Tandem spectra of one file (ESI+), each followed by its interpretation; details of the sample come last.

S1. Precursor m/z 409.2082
• pk 70.0655 657 "C4H8N+"
• pk 72.0810 197 "C4H10N+"
• pk 84.0446 56 "C4H6NO+"
• pk 84.0810 195 "C5H10N+"
• pk 86.0965 1000 "C5H12N+"
• pk 102.0548 91 "C4H8NO2+"
• pk 112.0870 199 "C5H10N3+"
• pk 116.0702 59 "C5H10NO2+"
• pk 129.1020 58 "C6H13N2O+"
• pk 136.0753 77 "C8H10NO+"
• pk 141.1020 71 "C7H13N2O+"
• pk 155.1178 66 "C8H15N2O+"
• pk 181.0603 59 "C8H9N2O3+"
• pk 200.1394 425 "C9H18N3O2+"
• pk 201.1237 60 "C9H17N2O3+"
• pk 228.1344 91 "C10H18N3O3+"
• pk 338.2477 65
• pk 367.2087 71
Assignment: [M+H]+ of C19H28N4O6; a weak lead is Asn-Ile-Tyr, CCC(C)C(NC(=O)C(N)CC(N)=O)C(=O)NC(Cc1ccc(O)cc1)C(=O)O or something close to it. Likely class: Polypeptides. Estimated probability 0.52. Observed at 1.7 min.
Chance of each structure for C19H28N4O6 [M+H]+: Asn-Ile-Tyr, CCC(C)C(NC(=O)C(N)CC(N)=O)C(=O)NC(Cc1ccc(O)cc1)C(=O)O 0.17; Asn-Leu-Tyr, CC(C)CC(NC(=O)C(N)CC(N)=O)C(=O)NC(Cc1ccc(O)cc1)C(=O)O 0.04; Ile-Asn-Tyr, CCC(C)C(N)C(=O)NC(CC(N)=O)C(=O)NC(Cc1ccc(O)cc1)C(=O)O 0.04; none of these 0.75

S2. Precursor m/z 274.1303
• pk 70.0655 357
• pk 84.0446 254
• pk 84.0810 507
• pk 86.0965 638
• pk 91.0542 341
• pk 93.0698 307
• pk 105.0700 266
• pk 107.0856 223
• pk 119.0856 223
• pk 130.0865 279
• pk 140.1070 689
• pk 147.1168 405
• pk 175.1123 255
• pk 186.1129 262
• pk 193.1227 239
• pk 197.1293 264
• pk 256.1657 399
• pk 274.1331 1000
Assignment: Ranked ion formulas (unconfirmed): C12H20NO6+ (score 0.12, explains 77%). By mass alone: 119.0856 C9H11+, 107.0856 C8H11+, 105.0700 C8H9+, 93.0698 C7H9+, 91.0542 C7H7+, 86.0965 C5H12N+, 84.0810 C5H10N+, 84.0446 C4H6NO+, 70.0655 C4H8N+. Observed at 1.7 min.

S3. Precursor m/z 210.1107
• pk 67.0546 201 "C5H7+"
• pk 81.0702 227 "C6H9+"
• pk 93.0698 193 "C7H9+"
• pk 95.0489 216 "C6H7O+"
• pk 95.0854 238 "C7H11+"
• pk 105.0336 407 "C7H5O+"
• pk 105.0702 239 "C8H9+"
• pk 107.0490 268 "C7H7O+"
• pk 107.0857 206 "C8H11+"
• pk 121.1011 183
• pk 133.0647 232 "C9H9O+"
• pk 149.0597 400 "C9H9O2+"
• pk 149.0966 227 "C10H13O+"
• pk 150.0907 186 "C9H12NO+"
• pk 151.0754 262 "C9H11O2+"
• pk 164.1068 255 "C10H14NO+"
• pk 192.1013 409 "C11H14NO2+"
• pk 210.1120 1000 "C11H16NO3+ precursor"
Assignment: Ion C11H16NO3+, likely [M+H]+ of C11H15NO3; structure open. A better scan would help confirm this. Estimated probability 0.80. Observed at 1.7 min.
Chance of each structure for C11H15NO3 [M+H]+: CCC1C2=CCCN3C(=O)OC(C1O)C23 0.33; 5-cyclopentyl-1-hydroxy-2H-pyridine-2-carboxylic acid, O=C(O)C1C=CC(C2CCCC2)=CN1O 0.03; none of these 0.64

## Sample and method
Sample origin: Rattus norvegicus
Instrument: Q Exactive
Preparation in this study: Fecal pellets (50 mg) extracted with 50% MeOH, bead homogenized, lyophilized, resuspended in 50% MeOH; Vanquish UHPLC Kinetex C18, Q Exactive, positive mode, MS/MS.
Material: feces
Title: ONR RatStudy
Tags: Sleep Deprivation
MassIVE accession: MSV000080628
